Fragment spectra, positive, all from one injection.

Spectrum(Spectrum="F1", PrecursorMz=295.1164, mz=np.array([69.078,79.056,85.031,85.072,95.083,97.030,105.071,107.079,119.085,121.099,127.041,133.064,147.120,149.024,151.074,162.098,179.139,199.034,205.081,208.110,217.040,222.117,236.136,247.102,259.207,277.108,277.217,295.117]), int=np.array([35,37,19,19,27,60,123,21,38,30,82,999,42,80,43,44,19,29,20,20,41,31,43,49,67,210,381,619]), label=["","","","","","","C8H9+ loss of C7H10O6","","","","","C9H9O+ loss of C6H10O5","","C8H5O3+ loss of C7H14O3","","","","","","","","","","","","C15H17O5+ loss of H2O","","C15H19O6+ (precursor)"])
Call: Likely formula C15H18O6 ([M+H]+, ion C15H19O6+). This scan alone may not settle the call. Confidence 0.71. Retention 0.6 min.

Spectrum(Spectrum="F2", PrecursorMz=386.2073, mz=np.array([83.050,133.065,175.016,227.048,257.058,313.120,369.183,386.211]), int=np.array([62,10,45,27,93,835,999,187]), label=["C5H7O+","","C6H8O4P+","","C11H14O5P+ loss of C8H19N","C15H22O5P+ loss of C4H11N","C19H30O5P+ loss of NH3","C19H33NO5P+ (precursor)"])
Call: Ion formula probably C19H33NO5P+. Confidence 0.57. Retention 0.8 min.

Spectrum(Spectrum="F3", PrecursorMz=413.1937, mz=np.array([69.035,81.036,83.051,85.030,88.114,100.114,101.122,105.072,107.085,111.044,119.084,129.054,133.064,135.078,142.083,145.100,151.077,157.103,173.100,177.107,199.114,227.110,261.108,263.128,279.123,293.097,395.190,413.195]), int=np.array([16,17,13,13,13,33,14,82,21,32,43,36,939,18,16,17,45,22,13,32,17,19,20,196,647,11,91,999]), label=["","","","","","","","","","","","","C9H9O+","","","","C9H11O2+","","","","","","","C15H19O4+ loss of C9H10O2","C15H19O5+ loss of C9H10O","","","C24H29O6+ (precursor)"])
Call: Likely formula C24H28O6 ([M+H]+, ion C24H29O6+). Confidence 0.89. Retention 0.8 min.

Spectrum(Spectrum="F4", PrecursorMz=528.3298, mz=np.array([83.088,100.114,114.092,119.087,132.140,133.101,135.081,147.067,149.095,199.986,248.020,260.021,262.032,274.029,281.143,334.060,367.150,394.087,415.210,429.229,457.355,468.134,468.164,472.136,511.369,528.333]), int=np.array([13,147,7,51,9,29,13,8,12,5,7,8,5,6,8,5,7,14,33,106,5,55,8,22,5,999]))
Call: By mass alone: 135.081 C9H11O+, 133.101 C10H13+, 119.087 C9H11+, 114.092 C6H12NO+. No confident formula. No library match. Retention 0.9 min.

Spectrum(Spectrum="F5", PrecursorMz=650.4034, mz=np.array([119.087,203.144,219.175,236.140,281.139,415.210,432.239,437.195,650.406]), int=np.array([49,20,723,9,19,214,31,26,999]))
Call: By mass alone: 119.087 C9H11+. Formula candidates: C39H56NO7+ (score 0.25, explains 100%). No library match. Retention 0.6 min.

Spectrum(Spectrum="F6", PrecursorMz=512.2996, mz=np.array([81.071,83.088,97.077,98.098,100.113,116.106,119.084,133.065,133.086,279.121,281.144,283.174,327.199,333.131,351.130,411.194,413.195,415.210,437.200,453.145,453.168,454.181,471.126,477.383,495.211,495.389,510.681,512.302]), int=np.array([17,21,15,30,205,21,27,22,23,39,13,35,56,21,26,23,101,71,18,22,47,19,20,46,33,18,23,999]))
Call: By mass alone: 100.113 C6H14N+, 98.098 C6H12N+, 97.077 C5H9N2+, 81.071 C6H9+. No confident formula. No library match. Retention 0.8 min.

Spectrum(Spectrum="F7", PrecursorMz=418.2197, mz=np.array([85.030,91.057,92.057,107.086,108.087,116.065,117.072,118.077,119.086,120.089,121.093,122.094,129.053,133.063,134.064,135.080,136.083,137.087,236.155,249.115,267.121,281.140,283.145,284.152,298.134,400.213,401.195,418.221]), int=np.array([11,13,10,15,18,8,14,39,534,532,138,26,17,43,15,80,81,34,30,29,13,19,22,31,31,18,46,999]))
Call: Ion formula probably C23H32NO6+. This spectrum alone may not be enough to confirm it. Retention 0.7 min.

Spectrum(Spectrum="F8", PrecursorMz=544.4006, mz=np.array([88.114,89.061,100.113,101.118,119.084,129.103,129.141,130.088,130.105,130.160,133.085,135.081,157.165,177.111,201.181,221.133,265.160,415.226,415.254,438.202,445.215,457.225,483.341,484.114,485.160,509.372,527.378,544.404]), int=np.array([16,36,19,16,27,67,23,12,39,40,69,12,8,24,12,17,9,15,98,12,9,11,12,19,9,11,224,999]), label=["","C4H9O2+","","","","","","","","","","C9H11O+","","","","C17H17+","","","C18H39O10+ loss of C8H19N","","","","","","","C26H53O9+ loss of H2O + NH3","C26H55O10+ loss of NH3","C26H58NO10+ (precursor)"])
Call: Ion formula probably C26H58NO10+. This spectrum alone may not be enough to confirm it. Confidence 0.62. Retention 0.7 min.

Spectrum(Spectrum="F9", PrecursorMz=500.3788, mz=np.array([86.099,88.078,88.115,89.062,100.113,119.087,132.137,133.087,133.097,135.079,157.163,177.111,201.189,221.140,223.173,245.214,277.214,371.227,374.970,415.221,429.328,447.354,465.357,465.372,483.236,483.276,483.351,500.380]), int=np.array([41,43,22,49,36,33,57,65,19,19,14,58,23,17,24,18,25,98,27,13,26,26,44,19,69,12,312,999]), label=["","","","","","C9H11+","","C6H13O3+","","","","","","C10H21O5+","","","","C16H35O9+ loss of C8H19N","","","","","","","","","C24H51O9+ loss of NH3","C24H54NO9+ (precursor)"])
Call: Ion formula probably C24H54NO9+. This spectrum alone may not be enough to confirm it. Confidence 0.79. Retention 0.8 min.
Candidates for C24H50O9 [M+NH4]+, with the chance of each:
  30% CCCCCCCCOCCOCCOCCOCCOCCOCCOCCOCCO
  6% CCCCC(CC)COCCOCCOCCOCCOCCOCCOCCOCCO
  64% something else

Spectrum(Spectrum="F10", PrecursorMz=460.2684, mz=np.array([69.036,91.055,107.086,117.069,119.086,129.056,133.065,135.081,147.065,281.139,295.118,397.199,415.212,460.269]), int=np.array([12,12,30,12,765,24,21,230,22,155,30,25,906,999]), label=["","","","","C9H11+","","","C9H11O+","","C15H21O5+ loss of C11H17NO","","","C24H31O6+ loss of C2H7N","C26H38NO6+ (precursor)"])
Call: Ion formula probably C26H38NO6+. Confidence 0.59. Retention 0.5 min.

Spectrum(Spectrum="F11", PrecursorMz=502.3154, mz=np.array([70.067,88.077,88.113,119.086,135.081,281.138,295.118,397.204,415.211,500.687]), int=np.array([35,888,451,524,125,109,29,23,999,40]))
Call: Formula candidates: C29H44NO6+ (score 0.68, explains 89%). Under C29H44NO6+: fragment formulas: 415.211 C24H31O6+, 281.138 C15H21O5+, 135.081 C9H11O+, 119.086 C9H11+. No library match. Retention 0.7 min.

Spectrum(Spectrum="F12", PrecursorMz=369.1801, mz=np.array([55.058,83.051,129.067,141.070,147.114,175.016,227.046,235.099,257.059,313.121,352.271,369.184]), int=np.array([23,131,29,12,18,109,33,12,119,999,73,694]), label=["","","","","","","","","","C17H17N2O4+ loss of C4H8","","C21H25N2O4+ (precursor)"])
Call: Ion formula probably C21H25N2O4+. Confidence 0.73. Retention 0.8 min.

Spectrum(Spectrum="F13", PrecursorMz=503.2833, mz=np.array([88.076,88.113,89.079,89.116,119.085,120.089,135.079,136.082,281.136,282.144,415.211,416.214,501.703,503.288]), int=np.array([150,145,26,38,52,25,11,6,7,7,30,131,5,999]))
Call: By mass alone: 119.085 C9H11+, 88.113 C5H14N+, 88.076 C4H10NO+. No confident formula. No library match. Retention 0.6 min.

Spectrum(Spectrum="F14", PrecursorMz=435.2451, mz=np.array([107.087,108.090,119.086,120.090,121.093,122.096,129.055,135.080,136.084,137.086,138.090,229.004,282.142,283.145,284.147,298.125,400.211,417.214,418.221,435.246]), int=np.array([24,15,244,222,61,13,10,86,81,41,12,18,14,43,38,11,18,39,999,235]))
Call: Neutral losses: NH3 to 418.221. By mass alone: 119.086 C9H11+. Formula candidates: C18H35N4O8+ (score 0.17, explains 80%). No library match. Retention 0.6 min.

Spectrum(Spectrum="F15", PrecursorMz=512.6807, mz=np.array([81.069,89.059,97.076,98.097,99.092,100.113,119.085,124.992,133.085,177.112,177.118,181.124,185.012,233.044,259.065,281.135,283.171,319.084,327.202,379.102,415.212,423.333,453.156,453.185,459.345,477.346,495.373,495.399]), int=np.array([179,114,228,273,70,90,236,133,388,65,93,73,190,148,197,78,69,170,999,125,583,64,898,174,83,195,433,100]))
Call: By mass alone: 119.085 C9H11+, 100.113 C6H14N+, 99.092 C5H11N2+, 98.097 C6H12N+, 97.076 C5H9N2+, 81.069 C6H9+. No confident formula. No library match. Retention 0.6 min.

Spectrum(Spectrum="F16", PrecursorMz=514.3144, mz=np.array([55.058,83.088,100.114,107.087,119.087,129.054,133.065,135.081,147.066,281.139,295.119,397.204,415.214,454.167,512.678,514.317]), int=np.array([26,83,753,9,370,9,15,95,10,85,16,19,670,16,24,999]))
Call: By mass alone: 135.081 C9H11O+, 119.087 C9H11+. No confident formula. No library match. Retention 0.8 min.

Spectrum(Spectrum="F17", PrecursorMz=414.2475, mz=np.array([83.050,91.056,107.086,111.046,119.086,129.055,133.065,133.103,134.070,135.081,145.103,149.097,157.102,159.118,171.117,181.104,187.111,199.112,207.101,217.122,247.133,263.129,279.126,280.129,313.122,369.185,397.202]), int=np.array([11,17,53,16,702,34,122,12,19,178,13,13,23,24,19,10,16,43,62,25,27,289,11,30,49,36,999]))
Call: By mass alone: 119.086 C9H11+, 107.086 C8H11+. No confident formula. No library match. Retention 0.8 min.

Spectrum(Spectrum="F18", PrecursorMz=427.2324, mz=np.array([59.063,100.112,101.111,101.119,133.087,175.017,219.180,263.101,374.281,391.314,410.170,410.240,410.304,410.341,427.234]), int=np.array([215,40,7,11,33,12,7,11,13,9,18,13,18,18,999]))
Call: By mass alone: 133.087 C6H13O3+, 100.112 C6H14N+. Often a marker: 133.087 (polyethylene glycol unit); isomers are possible. No confident formula. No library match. Retention 0.8 min.

Spectrum(Spectrum="F19", PrecursorMz=429.2267, mz=np.array([59.062,69.033,83.051,91.055,105.070,115.062,117.069,119.085,133.064,133.101,135.081,149.092,208.954,227.051,257.053,281.136,295.114,295.154,309.175,313.123,369.128,369.182,394.298,411.186,411.225,412.255,412.298,429.228]), int=np.array([7,20,25,20,29,17,30,419,57,378,36,24,11,12,26,16,17,26,60,165,15,278,8,23,21,16,8,999]), label=["","C4H5O+","","C7H7+","C8H9+","","","C9H11+","C9H9O+","C10H13+","C9H11O+","","","","","","","C16H23O5+ loss of C9H10O","","C22H17O2+ loss of C3H16O4","","","","","","","","C25H33O6+ (precursor)"])
Call: Likely formula C25H32O6 ([M+H]+, ion C25H33O6+). Confidence 0.72. Retention 0.8 min.
Candidates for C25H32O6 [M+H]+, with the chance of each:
  12% Cc1ccc(C2OC3COC(c4ccc(C(C)C)cc4)OC3C(C(O)CO)O2)cc1C
  6% Cc1ccc(C2OCC3OC(c4ccc(C(C)C)cc4)OC(C(O)CO)C3O2)cc1C
  82% something else

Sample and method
Organism or sample type: Homo sapiens
Method: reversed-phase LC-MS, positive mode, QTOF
Treatment: rest
Material: plasma
Clinical group: scleroderma, low risk of PAH
Data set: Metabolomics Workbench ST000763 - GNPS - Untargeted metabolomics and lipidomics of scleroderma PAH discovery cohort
